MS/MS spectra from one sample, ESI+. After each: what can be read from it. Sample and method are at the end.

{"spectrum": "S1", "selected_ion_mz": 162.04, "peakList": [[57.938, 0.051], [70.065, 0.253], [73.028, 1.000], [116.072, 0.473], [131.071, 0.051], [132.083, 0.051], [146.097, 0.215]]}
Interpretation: Low-mass fragments fit 73.028 C3H5O2+. Retention time: 1072 s.

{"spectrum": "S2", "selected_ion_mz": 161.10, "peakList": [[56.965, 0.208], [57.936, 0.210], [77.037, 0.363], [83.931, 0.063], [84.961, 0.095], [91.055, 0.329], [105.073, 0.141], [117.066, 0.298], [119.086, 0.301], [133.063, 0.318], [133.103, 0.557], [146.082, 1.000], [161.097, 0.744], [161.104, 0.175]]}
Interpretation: No annotation. Retention time: 1074 s.

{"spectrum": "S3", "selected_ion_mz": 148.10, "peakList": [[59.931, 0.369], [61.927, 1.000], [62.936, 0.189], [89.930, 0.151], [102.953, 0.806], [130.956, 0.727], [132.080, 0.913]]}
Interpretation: Reads as inorganic or metal-containing ion. Estimated probability 0.80. Retention time: 1073 s.

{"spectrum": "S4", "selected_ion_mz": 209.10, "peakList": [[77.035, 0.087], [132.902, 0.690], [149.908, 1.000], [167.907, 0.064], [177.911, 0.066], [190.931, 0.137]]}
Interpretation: Reads as inorganic or metal-containing ion. Estimated probability 0.80. Retention time: 1074 s.

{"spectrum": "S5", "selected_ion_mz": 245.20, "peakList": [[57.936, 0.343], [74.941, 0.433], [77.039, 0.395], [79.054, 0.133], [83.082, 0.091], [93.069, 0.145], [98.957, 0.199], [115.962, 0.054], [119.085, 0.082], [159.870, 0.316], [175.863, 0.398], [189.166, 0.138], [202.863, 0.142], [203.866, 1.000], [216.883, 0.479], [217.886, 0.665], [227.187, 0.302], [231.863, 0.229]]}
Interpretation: Reads as inorganic or metal-containing ion. A better scan would help confirm this. Estimated probability 0.78. Retention time: 1072 s.

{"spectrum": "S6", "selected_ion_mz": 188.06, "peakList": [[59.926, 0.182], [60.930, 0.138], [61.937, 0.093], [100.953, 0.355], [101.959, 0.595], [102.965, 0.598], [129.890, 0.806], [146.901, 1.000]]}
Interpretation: Reads as inorganic or metal-containing ion. Estimated probability 0.80. Retention time: 1073 s.

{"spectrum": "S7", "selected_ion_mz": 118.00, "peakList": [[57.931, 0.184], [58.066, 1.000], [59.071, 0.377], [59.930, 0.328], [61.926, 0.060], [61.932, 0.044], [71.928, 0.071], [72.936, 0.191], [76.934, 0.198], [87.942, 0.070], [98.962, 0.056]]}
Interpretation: Reads as inorganic or metal-containing ion. A better scan would help confirm this. Estimated probability 0.78. Retention time: 1074 s.

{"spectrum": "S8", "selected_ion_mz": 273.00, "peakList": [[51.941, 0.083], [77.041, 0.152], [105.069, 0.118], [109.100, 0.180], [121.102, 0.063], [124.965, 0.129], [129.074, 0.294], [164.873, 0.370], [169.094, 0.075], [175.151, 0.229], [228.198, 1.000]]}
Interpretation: Reads as inorganic or metal-containing ion. A better scan would help confirm this. Estimated probability 0.78. Retention time: 1072 s.

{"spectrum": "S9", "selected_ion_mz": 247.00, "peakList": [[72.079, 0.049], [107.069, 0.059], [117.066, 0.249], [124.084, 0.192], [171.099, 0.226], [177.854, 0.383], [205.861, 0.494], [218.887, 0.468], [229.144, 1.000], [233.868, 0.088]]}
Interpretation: Reads as inorganic or metal-containing ion. A better scan would help confirm this. Estimated probability 0.78. Retention time: 1072 s.

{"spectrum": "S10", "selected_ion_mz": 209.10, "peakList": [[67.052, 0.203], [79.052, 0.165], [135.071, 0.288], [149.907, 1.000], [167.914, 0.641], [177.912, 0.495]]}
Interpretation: Reads as inorganic or metal-containing ion. A better scan would help confirm this. Estimated probability 0.78. Retention time: 1072 s.

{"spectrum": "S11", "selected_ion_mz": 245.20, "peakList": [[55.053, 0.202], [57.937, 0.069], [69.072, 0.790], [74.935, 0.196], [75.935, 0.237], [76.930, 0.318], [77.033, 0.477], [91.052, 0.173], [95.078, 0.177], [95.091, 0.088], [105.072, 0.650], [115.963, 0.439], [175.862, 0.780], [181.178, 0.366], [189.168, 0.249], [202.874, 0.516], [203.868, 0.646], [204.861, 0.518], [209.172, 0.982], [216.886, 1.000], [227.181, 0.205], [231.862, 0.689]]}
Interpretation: Reads as inorganic or metal-containing ion. A better scan would help confirm this. Estimated probability 0.78. Retention time: 1074 s.

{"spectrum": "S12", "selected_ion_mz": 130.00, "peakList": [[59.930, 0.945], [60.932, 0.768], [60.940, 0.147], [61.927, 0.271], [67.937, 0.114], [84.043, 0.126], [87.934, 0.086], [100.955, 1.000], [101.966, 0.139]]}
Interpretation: Reads as inorganic or metal-containing ion. Estimated probability 0.80. Retention time: 1074 s.

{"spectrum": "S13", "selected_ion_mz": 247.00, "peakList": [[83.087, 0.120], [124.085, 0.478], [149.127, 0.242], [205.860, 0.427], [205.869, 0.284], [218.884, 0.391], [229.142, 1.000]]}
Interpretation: Reads as inorganic or metal-containing ion. A better scan would help confirm this. Estimated probability 0.78. Retention time: 1075 s.

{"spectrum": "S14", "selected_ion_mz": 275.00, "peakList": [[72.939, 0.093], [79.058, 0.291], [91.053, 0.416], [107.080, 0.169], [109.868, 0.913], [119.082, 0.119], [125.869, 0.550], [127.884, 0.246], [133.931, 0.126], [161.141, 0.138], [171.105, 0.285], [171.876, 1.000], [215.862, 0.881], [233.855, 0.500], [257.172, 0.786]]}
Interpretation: Reads as inorganic or metal-containing ion. A better scan would help confirm this. Estimated probability 0.78. Retention time: 1072 s.

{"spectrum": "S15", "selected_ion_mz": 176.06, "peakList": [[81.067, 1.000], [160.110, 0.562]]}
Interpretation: Reads as inorganic or metal-containing ion. A better scan would help confirm this. Estimated probability 0.78. Retention time: 1073 s.

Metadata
Organism: Mus musculus
Instrument: ABI Sciex 5600 TripleTOF
Sample: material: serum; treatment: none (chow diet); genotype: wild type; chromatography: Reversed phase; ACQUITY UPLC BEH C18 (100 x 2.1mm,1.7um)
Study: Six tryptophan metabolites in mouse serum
